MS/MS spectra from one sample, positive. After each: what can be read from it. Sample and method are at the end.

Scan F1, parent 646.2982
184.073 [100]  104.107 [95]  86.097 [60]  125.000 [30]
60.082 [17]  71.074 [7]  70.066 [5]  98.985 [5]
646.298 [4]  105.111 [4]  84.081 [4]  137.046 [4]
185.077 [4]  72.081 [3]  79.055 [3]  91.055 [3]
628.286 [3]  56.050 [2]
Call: Fragments with one fitting formula: 104.107 C5H14NO+, 86.097 C5H12N+, 70.066 C4H8N+, 60.082 C3H10N+. Ranked ion formulas (unconfirmed): C35H45NNaO9+, score 0.14. RT 2.4 min.

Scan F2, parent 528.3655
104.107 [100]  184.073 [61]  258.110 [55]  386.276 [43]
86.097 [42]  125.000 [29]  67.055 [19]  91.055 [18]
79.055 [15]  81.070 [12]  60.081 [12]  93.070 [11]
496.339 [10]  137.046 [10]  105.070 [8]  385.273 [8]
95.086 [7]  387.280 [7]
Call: Fragments with one fitting formula: 105.070 C8H9+, 104.107 C5H14NO+, 95.086 C7H11+, 93.070 C7H9+, 91.055 C7H7+, 86.097 C5H12N+, 81.070 C6H9+, 79.055 C6H7+, 67.055 C5H7+, 60.081 C3H10N+. RT 2.8 min.

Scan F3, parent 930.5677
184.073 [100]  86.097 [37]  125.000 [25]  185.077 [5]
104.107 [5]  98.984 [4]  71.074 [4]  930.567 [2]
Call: Fragments with one fitting formula: 104.107 C5H14NO+, 86.097 C5H12N+. RT 3.0 min.

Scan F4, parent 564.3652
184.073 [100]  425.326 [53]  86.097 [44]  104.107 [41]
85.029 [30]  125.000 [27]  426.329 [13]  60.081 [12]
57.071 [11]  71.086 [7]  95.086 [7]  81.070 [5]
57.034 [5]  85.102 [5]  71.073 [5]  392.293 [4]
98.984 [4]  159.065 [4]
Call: Best ion formula, uncertain: C26H56NNaO8P+. This ion alone may not settle the call. RT 3.0 min.
Assigned peaks: 392.293: C20H43NO4P+ (loss of C6H13NaO4); 104.107: C5H14NO+; 95.086: C7H11+; 86.097: C5H12N+; 85.102: C6H13+; 85.029: C4H5O2+; 81.070: C6H9+; 71.086: C5H11+; 60.081: C3H10N+; 57.071: C4H9+; 57.034: C3H5O+

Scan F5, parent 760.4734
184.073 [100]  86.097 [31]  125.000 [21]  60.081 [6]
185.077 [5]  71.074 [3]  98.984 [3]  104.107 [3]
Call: Fragments with one fitting formula: 86.097 C5H12N+, 60.081 C3H10N+. RT 3.1 min.

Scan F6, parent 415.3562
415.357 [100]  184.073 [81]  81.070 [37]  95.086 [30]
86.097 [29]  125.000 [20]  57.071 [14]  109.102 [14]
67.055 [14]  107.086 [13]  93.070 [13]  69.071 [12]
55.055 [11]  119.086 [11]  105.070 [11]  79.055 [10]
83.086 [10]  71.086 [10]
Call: Fragments with one fitting formula: 119.086 C9H11+, 109.102 C8H13+, 107.086 C8H11+, 105.070 C8H9+, 95.086 C7H11+, 93.070 C7H9+, 86.097 C5H12N+, 83.086 C6H11+, 81.070 C6H9+, 79.055 C6H7+, 71.086 C5H11+, 69.071 C5H9+, 67.055 C5H7+, 57.071 C4H9+, 55.055 C4H7+. RT 3.4 min.

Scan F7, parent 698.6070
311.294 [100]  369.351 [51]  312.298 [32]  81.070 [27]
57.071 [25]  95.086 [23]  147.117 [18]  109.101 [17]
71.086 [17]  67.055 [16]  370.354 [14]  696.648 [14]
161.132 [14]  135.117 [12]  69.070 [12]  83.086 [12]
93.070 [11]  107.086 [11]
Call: Best ion formula, uncertain: C45H80NO4+. RT 4.9 min.
Assigned peaks: 311.294: C20H39O2+; 161.132: C12H17+; 147.117: C11H15+; 135.117: C10H15+; 109.101: C8H13+; 107.086: C8H11+; 95.086: C7H11+; 93.070: C7H9+; 83.086: C6H11+; 81.070: C6H9+; 71.086: C5H11+; 69.070: C5H9+; 67.055: C5H7+; 57.071: C4H9+

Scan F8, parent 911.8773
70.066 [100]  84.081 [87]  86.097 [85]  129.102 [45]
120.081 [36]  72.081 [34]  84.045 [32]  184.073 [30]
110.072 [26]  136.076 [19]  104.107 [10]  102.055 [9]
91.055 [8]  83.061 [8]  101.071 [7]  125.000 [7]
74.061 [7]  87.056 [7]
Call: Fragments with one fitting formula: 120.081 C8H10N+, 110.072 C5H8N3+, 104.107 C5H14NO+, 102.055 C4H8NO2+, 101.071 C4H9N2O+, 91.055 C7H7+, 87.056 C3H7N2O+, 86.097 C5H12N+, 84.081 C5H10N+, 84.045 C4H6NO+, 83.061 C4H7N2+, 74.061 C3H8NO+, 72.081 C4H10N+, 70.066 C4H8N+. RT 5.9 min.

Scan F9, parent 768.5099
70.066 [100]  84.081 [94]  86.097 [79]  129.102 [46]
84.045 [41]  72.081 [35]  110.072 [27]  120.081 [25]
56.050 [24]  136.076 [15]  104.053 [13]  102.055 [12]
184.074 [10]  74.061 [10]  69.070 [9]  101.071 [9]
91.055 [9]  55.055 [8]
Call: Fragments with one fitting formula: 120.081 C8H10N+, 110.072 C5H8N3+, 102.055 C4H8NO2+, 101.071 C4H9N2O+, 91.055 C7H7+, 86.097 C5H12N+, 84.081 C5H10N+, 84.045 C4H6NO+, 74.061 C3H8NO+, 72.081 C4H10N+, 70.066 C4H8N+, 69.070 C5H9+, 56.050 C3H6N+, 55.055 C4H7+. RT 6.0 min.

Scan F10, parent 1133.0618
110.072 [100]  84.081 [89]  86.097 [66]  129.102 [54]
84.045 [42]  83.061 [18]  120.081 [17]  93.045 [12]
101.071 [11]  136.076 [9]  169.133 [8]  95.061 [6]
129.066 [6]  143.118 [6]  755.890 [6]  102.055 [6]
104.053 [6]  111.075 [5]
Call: Fragments with one fitting formula: 129.066 C5H9N2O2+, 120.081 C8H10N+, 110.072 C5H8N3+, 102.055 C4H8NO2+, 101.071 C4H9N2O+, 95.061 C5H7N2+, 93.045 C5H5N2+, 86.097 C5H12N+, 84.081 C5H10N+, 84.045 C4H6NO+, 83.061 C4H7N2+. RT 6.1 min.

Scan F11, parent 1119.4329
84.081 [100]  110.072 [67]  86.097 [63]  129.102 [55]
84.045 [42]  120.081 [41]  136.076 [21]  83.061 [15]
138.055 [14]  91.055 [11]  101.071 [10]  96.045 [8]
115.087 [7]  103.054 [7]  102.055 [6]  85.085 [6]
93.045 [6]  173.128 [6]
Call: Fragments with one fitting formula: 138.055 C7H8NO2+, 120.081 C8H10N+, 115.087 C5H11N2O+, 110.072 C5H8N3+, 103.054 C8H7+, 102.055 C4H8NO2+, 101.071 C4H9N2O+, 96.045 C5H6NO+, 93.045 C5H5N2+, 91.055 C7H7+, 86.097 C5H12N+, 84.081 C5H10N+, 84.045 C4H6NO+, 83.061 C4H7N2+. RT 6.1 min.

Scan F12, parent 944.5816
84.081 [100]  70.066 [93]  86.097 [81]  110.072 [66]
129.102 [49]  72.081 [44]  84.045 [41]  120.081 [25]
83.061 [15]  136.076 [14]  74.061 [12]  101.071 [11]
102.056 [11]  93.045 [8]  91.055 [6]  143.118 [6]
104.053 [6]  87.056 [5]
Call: Fragments with one fitting formula: 136.076 C8H10NO+, 120.081 C8H10N+, 110.072 C5H8N3+, 102.056 C4H8NO2+, 101.071 C4H9N2O+, 93.045 C5H5N2+, 91.055 C7H7+, 87.056 C3H7N2O+, 86.097 C5H12N+, 84.081 C5H10N+, 84.045 C4H6NO+, 83.061 C4H7N2+, 74.061 C3H8NO+, 72.081 C4H10N+, 70.066 C4H8N+. RT 6.1 min.

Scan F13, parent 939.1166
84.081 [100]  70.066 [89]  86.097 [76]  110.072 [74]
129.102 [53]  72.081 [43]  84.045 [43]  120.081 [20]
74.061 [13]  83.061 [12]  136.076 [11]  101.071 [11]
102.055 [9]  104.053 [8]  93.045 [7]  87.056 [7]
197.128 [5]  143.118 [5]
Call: Fragments with one fitting formula: 120.081 C8H10N+, 110.072 C5H8N3+, 102.055 C4H8NO2+, 101.071 C4H9N2O+, 93.045 C5H5N2+, 87.056 C3H7N2O+, 86.097 C5H12N+, 84.081 C5H10N+, 84.045 C4H6NO+, 83.061 C4H7N2+, 74.061 C3H8NO+, 72.081 C4H10N+, 70.066 C4H8N+. RT 6.1 min.

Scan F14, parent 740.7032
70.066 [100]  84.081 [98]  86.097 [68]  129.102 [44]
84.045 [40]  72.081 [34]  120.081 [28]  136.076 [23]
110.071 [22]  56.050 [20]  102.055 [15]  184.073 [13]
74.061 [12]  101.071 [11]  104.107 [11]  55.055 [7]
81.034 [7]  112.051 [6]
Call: Fragments with one fitting formula: 136.076 C8H10NO+, 120.081 C8H10N+, 110.071 C5H8N3+, 104.107 C5H14NO+, 102.055 C4H8NO2+, 101.071 C4H9N2O+, 86.097 C5H12N+, 84.081 C5H10N+, 84.045 C4H6NO+, 81.034 C5H5O+, 74.061 C3H8NO+, 72.081 C4H10N+, 70.066 C4H8N+, 56.050 C3H6N+, 55.055 C4H7+. Ranked ion formulas (unconfirmed): C46H95NO3P+, score 0.16. RT 6.1 min.

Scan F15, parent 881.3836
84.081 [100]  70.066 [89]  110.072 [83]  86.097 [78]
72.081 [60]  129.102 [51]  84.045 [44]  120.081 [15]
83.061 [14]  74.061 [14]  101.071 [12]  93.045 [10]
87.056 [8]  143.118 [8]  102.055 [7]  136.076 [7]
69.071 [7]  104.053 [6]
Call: Fragments with one fitting formula: 136.076 C8H10NO+, 120.081 C8H10N+, 110.072 C5H8N3+, 102.055 C4H8NO2+, 101.071 C4H9N2O+, 93.045 C5H5N2+, 87.056 C3H7N2O+, 86.097 C5H12N+, 84.081 C5H10N+, 84.045 C4H6NO+, 83.061 C4H7N2+, 74.061 C3H8NO+, 72.081 C4H10N+, 70.066 C4H8N+, 69.071 C5H9+. RT 6.1 min.

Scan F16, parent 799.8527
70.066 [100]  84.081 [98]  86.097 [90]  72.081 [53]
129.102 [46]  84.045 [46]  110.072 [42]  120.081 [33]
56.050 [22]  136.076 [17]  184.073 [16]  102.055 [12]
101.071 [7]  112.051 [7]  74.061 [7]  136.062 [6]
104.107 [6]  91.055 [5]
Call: Fragments with one fitting formula: 129.102 C6H13N2O+, 120.081 C8H10N+, 112.051 C4H6N3O+, 110.072 C5H8N3+, 104.107 C5H14NO+, 102.055 C4H8NO2+, 101.071 C4H9N2O+, 91.055 C7H7+, 86.097 C5H12N+, 84.081 C5H10N+, 84.045 C4H6NO+, 74.061 C3H8NO+, 72.081 C4H10N+, 70.066 C4H8N+, 56.050 C3H6N+. RT 6.1 min.

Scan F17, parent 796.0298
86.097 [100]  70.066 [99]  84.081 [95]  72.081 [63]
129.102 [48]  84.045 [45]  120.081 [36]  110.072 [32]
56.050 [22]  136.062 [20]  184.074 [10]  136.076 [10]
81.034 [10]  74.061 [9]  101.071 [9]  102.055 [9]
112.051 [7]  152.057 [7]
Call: Fragments with one fitting formula: 120.081 C8H10N+, 112.051 C4H6N3O+, 110.072 C5H8N3+, 102.055 C4H8NO2+, 101.071 C4H9N2O+, 86.097 C5H12N+, 84.081 C5H10N+, 84.045 C4H6NO+, 81.034 C5H5O+, 74.061 C3H8NO+, 72.081 C4H10N+, 70.066 C4H8N+, 56.050 C3H6N+. RT 6.2 min.

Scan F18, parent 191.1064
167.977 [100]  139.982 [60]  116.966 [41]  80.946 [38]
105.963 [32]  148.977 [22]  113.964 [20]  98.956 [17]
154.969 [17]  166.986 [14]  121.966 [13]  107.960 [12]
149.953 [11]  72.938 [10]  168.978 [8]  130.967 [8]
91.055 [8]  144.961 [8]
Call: Best ion formula, uncertain: C12H15O2+. Much of the strong signal is not assigned to this ion. RT 6.5 min.

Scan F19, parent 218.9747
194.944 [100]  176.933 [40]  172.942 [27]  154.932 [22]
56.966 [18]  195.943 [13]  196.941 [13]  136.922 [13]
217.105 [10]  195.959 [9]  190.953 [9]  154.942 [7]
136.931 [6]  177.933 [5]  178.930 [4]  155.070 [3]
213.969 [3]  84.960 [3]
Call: Likely inorganic or metal-containing ion. RT 7.5 min.

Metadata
Organism: Mus musculus
Acquired on: Q Exactive
Latitude and longitude as deposited: 35.19 N, 97.44 W
Material: heart slices
Extract: methanol-water (1:1)
Method: C8 column, positive mode, Q Exactive
Dataset: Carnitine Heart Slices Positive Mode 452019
